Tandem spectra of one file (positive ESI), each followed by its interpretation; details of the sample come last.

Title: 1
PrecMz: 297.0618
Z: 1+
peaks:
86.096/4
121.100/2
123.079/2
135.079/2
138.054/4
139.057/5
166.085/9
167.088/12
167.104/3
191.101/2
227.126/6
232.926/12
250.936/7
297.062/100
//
Low-mass fragments fit 138.054 C7H8NO2+, 135.079 C9H11O+, 123.079 C8H11O+, 121.100 C9H13+, 86.096 C5H12N+. Commonly read as 86.096 (leucine or isoleucine immonium), though other structures fit. RT 2.8 min.

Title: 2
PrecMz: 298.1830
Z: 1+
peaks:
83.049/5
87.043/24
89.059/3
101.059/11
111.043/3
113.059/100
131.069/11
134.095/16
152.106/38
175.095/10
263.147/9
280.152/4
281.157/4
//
Candidate ion formulas, none certain: C12H28NO7+ (89% of fragment height). The first would be C12H24O7 as [M+NH4]+. If C12H28NO7+: fragments: 281.157 C12H25O7+, 263.147 C12H23O6+, 152.106 C9H14NO+, 131.069 C6H11O3+, 113.059 C6H9O2+, 101.059 C5H9O2+, 87.043 C4H7O2+, 83.049 C5H7O+. RT 1.9 min.

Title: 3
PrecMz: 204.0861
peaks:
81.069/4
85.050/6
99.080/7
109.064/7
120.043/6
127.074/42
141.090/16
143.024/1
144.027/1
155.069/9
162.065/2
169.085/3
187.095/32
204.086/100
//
Low-mass fragments fit 155.069 C8H11O3+, 141.090 C8H13O2+, 127.074 C7H11O2+, 99.080 C6H11O+. RT 2.7 min.

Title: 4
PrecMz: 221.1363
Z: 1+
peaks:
79.054/3
97.064/17 [C6H9O+]
102.091/5
115.074/100 [C6H11O2+ (piece *C(=O)CCCCCO)]
123.116/2
159.100/22 [C8H15O3+ (piece *CCOC(=O)CCCCCO)]
//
Likely 2-(2-hydroxyethoxy)ethyl 6-hydroxyhexanoate, O=C(CCCCCO)OCCOCCO (C10H20O5, [M+H]+). Class: Fatty Acyls. RT 1.8 min.
Structure candidates for C10H20O5 [M+H]+, most likely first: 2-(2-hydroxyethoxy)ethyl 6-hydroxyhexanoate, O=C(CCCCCO)OCCOCCO: 71% | other: 29%

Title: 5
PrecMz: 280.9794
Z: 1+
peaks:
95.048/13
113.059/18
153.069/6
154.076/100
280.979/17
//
Unassigned. RT 1.9 min.

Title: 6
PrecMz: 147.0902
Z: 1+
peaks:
93.056/20 [C6H7N+•]
106.064/100 [C7H8N+]
147.090/10 [precursor]
//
Composition C9H11N2+; not identified further. RT 2.7 min.

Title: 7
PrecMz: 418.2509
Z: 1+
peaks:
84.044/15 [C4H6NO+]
86.096/7 [C5H12N+]
88.039/17 [C3H6NO2+]
107.069/5 [C4H11O3+]
128.069/29 [C6H10NO2+]
146.080/8 [C6H12NO3+]
168.137/8 [C10H18NO+]
212.163/8 [C12H22NO2+]
229.189/8 [C12H25N2O2+]
255.168/77 [C13H23N2O3+]
317.204/100 [C15H29N2O5+]
356.214/6 [C17H30N3O5+]
390.256/7 [C18H36N3O6+]
418.253/45 [precursor]
//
Ion formula probably C19H36N3O7+. RT 2.6 min.

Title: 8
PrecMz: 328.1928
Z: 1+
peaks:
89.059/11 [C4H9O2+]
90.062/2
99.043/100 [C5H7O2+]
117.054/14 [C5H9O3+]
133.085/5 [C6H13O3+]
161.079/5 [C7H13O4+]
205.105/3
215.137/3
293.156/2
311.167/4
//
[M+NH4]+ of C13H26O8; best candidate, uncertain: O=C(O)CCOCCOCCOCCOCCOCCO. RT 1.7 min.
Structure candidates for C13H26O8 [M+NH4]+, most likely first: O=C(O)CCOCCOCCOCCOCCOCCO: 57% | other: 43%

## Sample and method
Source: Homo sapiens
Instrument: Q Exactive
Preparation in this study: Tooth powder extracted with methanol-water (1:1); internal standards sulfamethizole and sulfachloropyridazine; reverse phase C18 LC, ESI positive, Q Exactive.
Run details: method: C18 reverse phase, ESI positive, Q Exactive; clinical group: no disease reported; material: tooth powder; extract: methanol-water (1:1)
Study: phase2 1000 teeth
Tags: Teeth, Stains
Repository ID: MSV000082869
